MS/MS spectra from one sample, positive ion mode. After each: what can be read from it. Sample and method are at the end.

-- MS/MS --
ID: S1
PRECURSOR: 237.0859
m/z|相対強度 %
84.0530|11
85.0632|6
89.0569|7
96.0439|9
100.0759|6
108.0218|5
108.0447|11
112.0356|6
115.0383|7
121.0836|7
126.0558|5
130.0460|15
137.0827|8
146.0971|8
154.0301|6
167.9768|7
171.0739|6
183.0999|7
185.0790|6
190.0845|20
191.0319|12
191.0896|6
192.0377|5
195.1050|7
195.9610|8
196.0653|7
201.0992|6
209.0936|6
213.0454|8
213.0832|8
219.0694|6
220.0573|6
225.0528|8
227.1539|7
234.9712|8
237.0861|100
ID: Ion formula probably C11H13N2O4+. This spectrum alone may not be enough to confirm it. RT 0.5 min.

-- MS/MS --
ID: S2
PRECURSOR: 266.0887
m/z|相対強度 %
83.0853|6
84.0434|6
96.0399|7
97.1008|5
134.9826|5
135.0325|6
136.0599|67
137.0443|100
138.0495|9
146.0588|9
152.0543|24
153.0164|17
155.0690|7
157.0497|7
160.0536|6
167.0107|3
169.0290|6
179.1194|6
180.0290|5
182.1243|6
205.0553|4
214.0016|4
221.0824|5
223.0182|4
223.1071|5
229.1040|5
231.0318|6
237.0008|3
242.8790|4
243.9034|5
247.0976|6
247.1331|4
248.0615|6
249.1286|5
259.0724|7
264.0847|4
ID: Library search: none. No formula scored well. Small ions: 84.0434 C4H6NO+, 83.0853 C6H11+. RT 0.7 min.

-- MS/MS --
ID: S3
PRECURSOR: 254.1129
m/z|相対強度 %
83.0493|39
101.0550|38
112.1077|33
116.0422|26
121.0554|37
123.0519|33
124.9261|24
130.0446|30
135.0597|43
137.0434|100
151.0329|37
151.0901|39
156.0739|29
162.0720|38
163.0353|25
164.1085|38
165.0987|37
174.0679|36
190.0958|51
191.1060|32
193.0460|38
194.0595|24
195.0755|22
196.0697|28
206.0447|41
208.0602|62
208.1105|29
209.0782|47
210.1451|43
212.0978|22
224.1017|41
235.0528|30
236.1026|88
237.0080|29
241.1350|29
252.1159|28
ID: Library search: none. Candidate ion formulas, none certain: C11H16N3O4+ (score 0.72, explains 49%). If right, neutral C11H15N3O4, [M+H]+. If C11H16N3O4+: fragment formulas: 236.1026 C11H14N3O3+, 224.1017 C10H14N3O3+, 208.0602 C10H10NO4+, 195.0755 C9H11N2O3+, 190.0958 C10H12N3O+, 83.0493 C5H7O+. Precursor loses H2O to 236.1026, CH2O to 224.1017, CH2O2 + H2O to 190.0958. RT 0.7 min.

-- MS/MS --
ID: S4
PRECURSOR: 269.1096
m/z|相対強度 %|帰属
93.0489|14|
96.0777|11|C4H11NNa+
98.0307|12|
101.0588|24|C5H9O2+
129.0563|10|C9H7N+•
135.0420|10|C6H8NaO2+
137.0441|15|C4H9O5+
138.0433|49|
141.0588|12|
144.0572|13|C10H8O+•
146.0656|15|
151.0731|9|C7H12NaO2+
152.0546|100|C4H10NO5+
153.0343|10|
156.9697|12|
160.0415|10|
180.9133|13|
186.0164|10|
188.0717|12|
189.0906|10|
191.0213|10|
191.0894|14|
196.1073|10|
211.1071|11|C10H15N2O3+ (loss of H3NaO2)
222.1174|12|
239.0994|9|C9H16N2NaO4+ (loss of CH2O)
246.0149|9|
248.8936|15|
250.0866|9|
251.0521|11|
251.1163|10|
252.1040|21|
252.1291|16|
253.0631|9|
260.0441|14|
267.1279|18|
ID: Ion formula probably C10H18N2NaO5+. This ion alone may not settle the call. Confidence 0.64. RT 0.7 min.

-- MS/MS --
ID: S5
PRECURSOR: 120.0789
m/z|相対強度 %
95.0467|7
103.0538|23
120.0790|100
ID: Ion formula probably C6H11NNa+. A better scan would help confirm this. RT 0.8 min.

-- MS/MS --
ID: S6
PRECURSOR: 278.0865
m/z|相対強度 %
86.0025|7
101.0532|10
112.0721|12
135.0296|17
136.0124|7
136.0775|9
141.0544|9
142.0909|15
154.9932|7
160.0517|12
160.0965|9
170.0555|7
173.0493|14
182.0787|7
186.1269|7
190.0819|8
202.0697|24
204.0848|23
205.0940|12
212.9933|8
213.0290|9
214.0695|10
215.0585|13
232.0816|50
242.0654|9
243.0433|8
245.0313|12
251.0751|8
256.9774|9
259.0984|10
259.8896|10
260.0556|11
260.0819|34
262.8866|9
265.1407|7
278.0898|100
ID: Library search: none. No formula scored well. Precursor loses 2 H2O to 242.0654, CH2O2 to 232.0816, CH2O2 + H2O to 214.0695, C2H2O3 to 204.0848. RT 1.0 min.

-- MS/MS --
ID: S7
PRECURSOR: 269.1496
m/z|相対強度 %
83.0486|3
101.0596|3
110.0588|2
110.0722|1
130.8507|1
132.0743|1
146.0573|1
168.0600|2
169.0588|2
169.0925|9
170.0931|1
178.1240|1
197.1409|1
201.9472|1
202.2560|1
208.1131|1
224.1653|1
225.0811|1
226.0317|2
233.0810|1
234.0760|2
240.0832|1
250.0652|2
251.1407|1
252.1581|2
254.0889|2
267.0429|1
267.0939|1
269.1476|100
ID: Ion formula probably C13H21N2O4+. RT 1.6 min.

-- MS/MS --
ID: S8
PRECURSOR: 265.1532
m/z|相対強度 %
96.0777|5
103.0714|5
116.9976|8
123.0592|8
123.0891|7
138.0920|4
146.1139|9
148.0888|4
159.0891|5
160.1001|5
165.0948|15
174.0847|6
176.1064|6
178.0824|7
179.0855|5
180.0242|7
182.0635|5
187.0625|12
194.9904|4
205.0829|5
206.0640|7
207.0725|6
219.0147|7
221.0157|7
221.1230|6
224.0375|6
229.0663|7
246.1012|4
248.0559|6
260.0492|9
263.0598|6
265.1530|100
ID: Ion formula probably C14H21N2O3+. A better scan would help confirm this. RT 2.0 min.

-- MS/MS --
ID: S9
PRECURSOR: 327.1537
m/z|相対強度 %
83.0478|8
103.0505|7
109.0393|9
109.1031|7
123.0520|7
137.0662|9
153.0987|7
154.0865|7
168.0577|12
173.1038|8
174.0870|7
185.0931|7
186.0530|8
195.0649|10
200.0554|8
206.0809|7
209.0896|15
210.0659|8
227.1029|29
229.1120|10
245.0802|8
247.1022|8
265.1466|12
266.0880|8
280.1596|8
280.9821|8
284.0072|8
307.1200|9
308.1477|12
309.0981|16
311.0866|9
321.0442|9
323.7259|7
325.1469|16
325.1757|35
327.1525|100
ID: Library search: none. No formula scored well. Small ions: 154.0865 C8H12NO2+, 109.0393 C5H5N2O+. RT 2.0 min.

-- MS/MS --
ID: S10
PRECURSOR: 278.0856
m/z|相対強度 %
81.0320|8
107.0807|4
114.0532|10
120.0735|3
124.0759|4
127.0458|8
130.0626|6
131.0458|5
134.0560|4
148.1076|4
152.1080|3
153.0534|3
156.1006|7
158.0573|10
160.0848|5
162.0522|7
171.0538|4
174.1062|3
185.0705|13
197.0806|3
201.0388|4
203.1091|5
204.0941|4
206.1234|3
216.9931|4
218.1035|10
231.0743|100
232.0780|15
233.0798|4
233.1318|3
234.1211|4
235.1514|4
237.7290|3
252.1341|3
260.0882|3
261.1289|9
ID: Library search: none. Candidate ion formulas, none certain: C10H16NO8+ (score 0.12, explains 38%). RT 2.0 min.

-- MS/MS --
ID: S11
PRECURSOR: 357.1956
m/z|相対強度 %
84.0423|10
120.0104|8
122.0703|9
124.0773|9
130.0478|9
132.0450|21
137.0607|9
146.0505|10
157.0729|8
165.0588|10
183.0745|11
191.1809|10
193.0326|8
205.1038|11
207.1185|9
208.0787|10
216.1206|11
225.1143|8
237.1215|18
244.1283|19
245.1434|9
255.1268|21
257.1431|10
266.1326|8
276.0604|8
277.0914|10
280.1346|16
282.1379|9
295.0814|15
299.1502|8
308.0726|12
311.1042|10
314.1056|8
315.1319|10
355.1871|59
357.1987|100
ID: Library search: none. No formula scored well. Precursor loses C3H9NO2 to 266.1326. Small ions: 122.0703 C6H8N3+. RT 2.0 min.

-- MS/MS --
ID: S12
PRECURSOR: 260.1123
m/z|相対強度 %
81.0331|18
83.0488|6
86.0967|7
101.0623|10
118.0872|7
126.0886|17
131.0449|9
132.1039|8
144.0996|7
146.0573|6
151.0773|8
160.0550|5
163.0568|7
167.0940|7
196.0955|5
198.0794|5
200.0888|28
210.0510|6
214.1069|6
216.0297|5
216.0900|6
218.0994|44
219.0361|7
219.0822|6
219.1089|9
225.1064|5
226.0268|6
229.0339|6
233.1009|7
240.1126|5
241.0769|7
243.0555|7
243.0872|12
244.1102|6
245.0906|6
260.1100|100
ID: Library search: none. No formula scored well. Precursor loses HCN to 233.1009, CH2O2 to 214.1069, CH2O2 + H2O to 196.0955. Small ions: 86.0967 C5H12N+. RT 2.0 min.

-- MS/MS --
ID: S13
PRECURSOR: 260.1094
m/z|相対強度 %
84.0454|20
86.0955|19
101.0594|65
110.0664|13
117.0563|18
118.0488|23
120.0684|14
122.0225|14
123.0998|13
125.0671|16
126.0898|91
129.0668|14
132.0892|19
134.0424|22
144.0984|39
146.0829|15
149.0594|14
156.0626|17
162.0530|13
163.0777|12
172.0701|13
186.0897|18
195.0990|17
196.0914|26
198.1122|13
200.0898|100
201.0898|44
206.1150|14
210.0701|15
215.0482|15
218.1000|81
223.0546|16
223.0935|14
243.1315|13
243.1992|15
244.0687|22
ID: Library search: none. No formula scored well. Small ions: 118.0488 C4H8NO3+, 86.0955 C5H12N+. RT 2.0 min.

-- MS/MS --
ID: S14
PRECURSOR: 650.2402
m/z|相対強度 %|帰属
122.0213|10|
126.0511|18|
136.0375|14|
138.0537|16|C7H8NO2+
150.0533|80|
152.0676|13|
168.0659|14|C8H10NO3+
170.0782|16|
182.0423|50|
200.0562|32|C8H10NO5+
209.0867|8|
210.0755|27|C10H12NO4+
211.0782|15|
230.1411|7|
236.0971|8|
246.0981|7|C10H16NO6+
256.0792|10|
269.1116|13|C12H17N2O5+
308.0830|11|
320.0935|8|C7H18N3O11+
329.1274|26|C21H17N2O2+
343.1631|7|C19H23N2O4+
352.0999|6|
409.1177|8|C12H25O15+
425.1610|6|
427.1342|39|C18H23N2O10+
439.0989|6|
445.1448|100|C18H25N2O11+
446.1475|20|
451.1971|11|C23H31O9+
461.1752|14|C19H29N2O11+
463.1797|6|C20H31O12+
534.2253|25|
632.2246|13|C26H38N3O15+ (loss of H2O)
633.2430|10|
650.2381|33|precursor
ID: Ion formula probably C26H40N3O16+. Confidence 0.63. RT 2.1 min.

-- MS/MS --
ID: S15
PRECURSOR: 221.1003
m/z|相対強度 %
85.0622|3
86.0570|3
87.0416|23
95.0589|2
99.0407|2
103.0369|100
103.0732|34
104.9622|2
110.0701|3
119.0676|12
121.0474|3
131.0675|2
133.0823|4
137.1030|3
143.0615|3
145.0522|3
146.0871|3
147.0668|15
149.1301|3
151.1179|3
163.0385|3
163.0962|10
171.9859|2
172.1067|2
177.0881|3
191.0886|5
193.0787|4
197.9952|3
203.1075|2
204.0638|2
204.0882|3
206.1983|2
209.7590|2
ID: Ion formula probably C9H17O6+. This spectrum alone may not be enough to confirm it. Much of the strong signal is not assigned to this ion. RT 2.1 min.

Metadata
Organism or sample type: Homo sapiens
Acquired on: maXis
Study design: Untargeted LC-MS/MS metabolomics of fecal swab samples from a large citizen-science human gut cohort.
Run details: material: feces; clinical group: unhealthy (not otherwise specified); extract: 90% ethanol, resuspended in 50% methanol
Title: AmericanGut3K dataset
Keywords: Fecal
Repository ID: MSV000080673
